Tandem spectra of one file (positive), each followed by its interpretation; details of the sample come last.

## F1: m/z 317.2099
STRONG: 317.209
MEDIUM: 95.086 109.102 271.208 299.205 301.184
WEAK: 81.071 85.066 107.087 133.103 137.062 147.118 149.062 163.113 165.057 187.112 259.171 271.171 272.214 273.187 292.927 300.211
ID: Low-mass fragments fit 147.118 C11H15+. No formula scored well. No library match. Observed at 307 s.

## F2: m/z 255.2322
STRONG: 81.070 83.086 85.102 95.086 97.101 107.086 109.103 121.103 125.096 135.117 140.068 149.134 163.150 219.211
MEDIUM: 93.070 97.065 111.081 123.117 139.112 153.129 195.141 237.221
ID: Composition C16H31O2+; not identified further. Class: Fatty Acyls. Confidence 1.00. Observed at 308 s.
Annotated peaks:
237.221: C16H29O+ loss of H2O
219.211: C16H27+ loss of 2 H2O
139.112: C9H15O+
135.117: C10H15+
125.096: C8H13O+
123.117: C9H15+
111.081: C7H11O+
107.086: C8H11+
97.101: C7H13+
97.065: C6H9O+
95.086: C7H11+
93.070: C7H9+
85.102: C6H13+
83.086: C6H11+
81.070: C6H9+

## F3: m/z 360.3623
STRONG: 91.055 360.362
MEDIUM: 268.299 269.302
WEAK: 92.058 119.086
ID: Composition C25H46N+; not identified further. This scan alone may not settle the call. Confidence 0.98. Observed at 310 s.
Annotated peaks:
360.362: precursor
119.086: C9H11+
91.055: C7H7+

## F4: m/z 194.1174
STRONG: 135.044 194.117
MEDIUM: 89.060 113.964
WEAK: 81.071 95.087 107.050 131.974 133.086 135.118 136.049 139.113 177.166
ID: Composition C11H16NO2+; not identified further. This scan alone may not settle the call. Confidence 0.98. Observed at 311 s.
Annotated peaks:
194.117: precursor
139.113: C9H15O+ loss of C2HNO
135.118: C10H15+ loss of CHNO2
135.044: C8H7O2+ loss of C3H9N
107.050: C7H7O+ loss of C4H9NO
95.087: C7H11+ loss of C4H5NO2
81.071: C6H9+

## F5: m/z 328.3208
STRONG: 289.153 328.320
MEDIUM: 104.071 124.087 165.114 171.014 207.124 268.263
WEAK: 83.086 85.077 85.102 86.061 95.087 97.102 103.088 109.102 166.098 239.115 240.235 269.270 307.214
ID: Best ion formula, uncertain: C20H42NO2+. Observed at 313 s.

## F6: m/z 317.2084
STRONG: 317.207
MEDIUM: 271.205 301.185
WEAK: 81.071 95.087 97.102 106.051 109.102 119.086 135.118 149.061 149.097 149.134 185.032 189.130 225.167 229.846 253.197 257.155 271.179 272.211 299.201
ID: Neutral losses: CH2O2 to 271.205. Low-mass fragments fit 119.086 C9H11+, 106.051 C3H8NO3+. No formula scored well. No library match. Observed at 313 s.

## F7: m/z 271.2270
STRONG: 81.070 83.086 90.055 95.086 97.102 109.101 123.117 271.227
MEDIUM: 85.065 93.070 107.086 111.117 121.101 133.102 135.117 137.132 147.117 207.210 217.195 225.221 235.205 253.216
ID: Ion C16H31O3+, likely [M+H]+ of C16H30O3; structure open. Confidence 0.89. Observed at 313 s.
Annotated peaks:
271.227: precursor
253.216: C16H29O2+ loss of H2O
225.221: C15H29O+ loss of CH2O2
217.195: C16H25+ loss of 3 H2O
207.210: C15H27+ loss of CH2O2 + H2O
147.117: C11H15+
137.132: C10H17+
135.117: C10H15+
133.102: C10H13+
123.117: C9H15+
121.101: C9H13+
111.117: C8H15+
109.101: C8H13+
107.086: C8H11+
97.102: C7H13+
95.086: C7H11+
93.070: C7H9+
85.065: C5H9O+
83.086: C6H11+
81.070: C6H9+

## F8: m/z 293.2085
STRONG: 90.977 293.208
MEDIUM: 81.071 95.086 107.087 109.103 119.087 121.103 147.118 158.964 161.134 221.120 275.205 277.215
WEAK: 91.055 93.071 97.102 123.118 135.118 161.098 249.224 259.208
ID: Best ion formula, uncertain: C16H30NaO3+. This ion alone may not settle the call. Observed at 314 s.

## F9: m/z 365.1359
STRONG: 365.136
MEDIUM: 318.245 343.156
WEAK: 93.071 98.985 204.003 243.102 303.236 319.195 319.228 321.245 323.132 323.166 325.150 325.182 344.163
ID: Best ion formula, uncertain: C20H22NaO5+. This scan alone may not settle the call. Observed at 317 s.

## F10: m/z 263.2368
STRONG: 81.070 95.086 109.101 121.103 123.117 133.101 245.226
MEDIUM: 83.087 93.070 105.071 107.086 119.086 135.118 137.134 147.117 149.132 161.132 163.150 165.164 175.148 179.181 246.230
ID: Low-mass fragments fit 165.164 C12H21+, 133.101 C10H13+, 123.117 C9H15+, 119.086 C9H11+, 109.101 C8H13+, 107.086 C8H11+, 95.086 C7H11+, 93.070 C7H9+, 81.070 C6H9+. No formula scored well. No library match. Observed at 319 s.

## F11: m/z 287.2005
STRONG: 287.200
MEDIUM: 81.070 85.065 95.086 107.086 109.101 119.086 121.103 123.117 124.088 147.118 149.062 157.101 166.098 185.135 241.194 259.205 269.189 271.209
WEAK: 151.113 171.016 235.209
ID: Composition C19H27O2+; not identified further. This ion alone may not settle the call. Observed at 322 s.

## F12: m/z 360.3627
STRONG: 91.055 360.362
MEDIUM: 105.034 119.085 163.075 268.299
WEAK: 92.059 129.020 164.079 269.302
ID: Composition C25H46N+; not identified further. This scan alone may not settle the call. Observed at 322 s.

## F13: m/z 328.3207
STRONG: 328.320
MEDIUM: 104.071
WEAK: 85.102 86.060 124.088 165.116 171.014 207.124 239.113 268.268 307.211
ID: Ion C20H42NO2+, likely [M+H]+ of C20H41NO2; structure open. Confidence 0.71. Observed at 324 s.
Annotated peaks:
328.320: precursor
104.071: C4H10NO2+
86.060: C4H8NO+
85.102: C6H13+

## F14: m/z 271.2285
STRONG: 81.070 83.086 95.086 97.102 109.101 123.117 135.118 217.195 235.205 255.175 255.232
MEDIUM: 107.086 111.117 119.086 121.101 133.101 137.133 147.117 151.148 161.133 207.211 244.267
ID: Low-mass fragments fit 151.148 C11H19+, 137.133 C10H17+, 123.117 C9H15+, 111.117 C8H15+, 109.101 C8H13+, 97.102 C7H13+, 95.086 C7H11+, 83.086 C6H11+, 81.070 C6H9+. No formula scored well. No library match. Observed at 325 s.

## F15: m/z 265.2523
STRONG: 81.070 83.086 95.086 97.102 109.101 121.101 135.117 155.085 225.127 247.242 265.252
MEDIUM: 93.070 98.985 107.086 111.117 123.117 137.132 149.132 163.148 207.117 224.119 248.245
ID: Composition C18H33O+; not identified further. Confidence 1.00. Observed at 326 s.
Annotated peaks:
265.252: precursor
163.148: C12H19+
149.132: C11H17+
137.132: C10H17+
135.117: C10H15+
123.117: C9H15+
121.101: C9H13+
111.117: C8H15+
109.101: C8H13+
107.086: C8H11+
97.102: C7H13+
95.086: C7H11+
93.070: C7H9+
83.086: C6H11+
81.070: C6H9+

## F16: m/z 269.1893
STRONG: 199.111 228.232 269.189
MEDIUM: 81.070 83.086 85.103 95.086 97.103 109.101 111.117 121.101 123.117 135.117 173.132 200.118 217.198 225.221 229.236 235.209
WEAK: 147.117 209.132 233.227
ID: Best ion formula, uncertain: C19H25O+. This scan alone may not settle the call. Confidence 0.72. Observed at 326 s.
Annotated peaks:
269.189: precursor
199.111: C14H15O+ loss of C5H10
173.132: C13H17+ loss of C6H8O
147.117: C11H15+
135.117: C10H15+
123.117: C9H15+
121.101: C9H13+
111.117: C8H15+
109.101: C8H13+
95.086: C7H11+
83.086: C6H11+
81.070: C6H9+

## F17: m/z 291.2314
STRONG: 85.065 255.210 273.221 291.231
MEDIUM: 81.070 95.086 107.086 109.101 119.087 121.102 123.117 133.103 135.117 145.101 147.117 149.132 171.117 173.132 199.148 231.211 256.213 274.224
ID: Ion C19H31O2+, likely [M+H]+ of C19H30O2; structure open. Observed at 327 s.

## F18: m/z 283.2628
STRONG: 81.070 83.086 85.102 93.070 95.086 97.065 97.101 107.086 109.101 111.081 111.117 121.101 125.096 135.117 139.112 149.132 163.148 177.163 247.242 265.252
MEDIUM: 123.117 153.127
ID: Ion C18H35O2+, likely [M+H]+ of C18H34O2; structure open. Class: Fatty Acyls. Confidence 0.87. Observed at 331 s.
Annotated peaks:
153.127: C10H17O+
149.132: C11H17+
139.112: C9H15O+
135.117: C10H15+
125.096: C8H13O+
123.117: C9H15+
121.101: C9H13+
111.117: C8H15+
111.081: C7H11O+
109.101: C8H13+
107.086: C8H11+
97.101: C7H13+
97.065: C6H9O+
95.086: C7H11+
93.070: C7H9+
85.102: C6H13+
83.086: C6H11+
81.070: C6H9+

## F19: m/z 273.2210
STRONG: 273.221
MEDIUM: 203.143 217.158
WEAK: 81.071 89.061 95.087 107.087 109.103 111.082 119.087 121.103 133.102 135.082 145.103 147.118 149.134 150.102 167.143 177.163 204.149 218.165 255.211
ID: Ion C19H29O+, likely [M+H]+ of C19H28O; structure open. This scan alone may not settle the call. Confidence 0.85. Observed at 338 s.
Annotated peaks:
273.221: precursor
255.211: C19H27+ loss of H2O
217.158: C15H21O+ loss of C4H8
203.143: C14H19O+ loss of C5H10
167.143: C11H19O+
147.118: C11H15+
133.102: C10H13+
119.087: C9H11+
111.082: C7H11O+

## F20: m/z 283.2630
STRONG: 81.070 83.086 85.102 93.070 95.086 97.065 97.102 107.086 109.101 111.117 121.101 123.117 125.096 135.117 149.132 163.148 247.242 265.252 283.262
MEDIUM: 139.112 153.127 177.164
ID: Ion C18H35O2+, likely [M+H]+ of C18H34O2; structure open. Class: Fatty Acyls. Confidence 0.87. Observed at 338 s.
Annotated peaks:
283.262: precursor
153.127: C10H17O+
149.132: C11H17+
139.112: C9H15O+
135.117: C10H15+
125.096: C8H13O+
123.117: C9H15+
121.101: C9H13+
111.117: C8H15+
109.101: C8H13+
107.086: C8H11+
97.102: C7H13+
97.065: C6H9O+
95.086: C7H11+
93.070: C7H9+
85.102: C6H13+
83.086: C6H11+
81.070: C6H9+

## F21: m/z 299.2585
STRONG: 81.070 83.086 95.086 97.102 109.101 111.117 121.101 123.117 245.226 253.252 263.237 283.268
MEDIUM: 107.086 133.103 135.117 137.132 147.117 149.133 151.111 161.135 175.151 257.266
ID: Ion C18H35O3+, likely [M+H]+ of C18H34O3; structure open. Confidence 0.79. Observed at 340 s.
Candidates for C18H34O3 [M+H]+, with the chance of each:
FA 18:1+1O, CCCCCCCCC1OC1CCCCCCCC(=O)O: 31%
10-Oxooctadecanoic acid, CCCCCCCCC(=O)CCCCCCCCC(=O)O: 5%
12-Oxooctadecanoic acid, CCCCCCC(=O)CCCCCCCCCCC(=O)O: 4%
not listed: 60%
Annotated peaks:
263.237: C18H31O+ loss of 2 H2O
151.111: C10H15O+
149.133: C11H17+
147.117: C11H15+
137.132: C10H17+
135.117: C10H15+
123.117: C9H15+
121.101: C9H13+
111.117: C8H15+
109.101: C8H13+
107.086: C8H11+
97.102: C7H13+
95.086: C7H11+
83.086: C6H11+
81.070: C6H9+

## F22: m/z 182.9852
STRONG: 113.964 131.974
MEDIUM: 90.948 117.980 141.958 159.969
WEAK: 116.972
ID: Likely inorganic or metal-containing ion. Confidence 0.80. Observed at 342 s.

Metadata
Acquired on: Q Exactive
Sample: run type: blank
Study: MS Group 4 Person 4.1 through 4.4
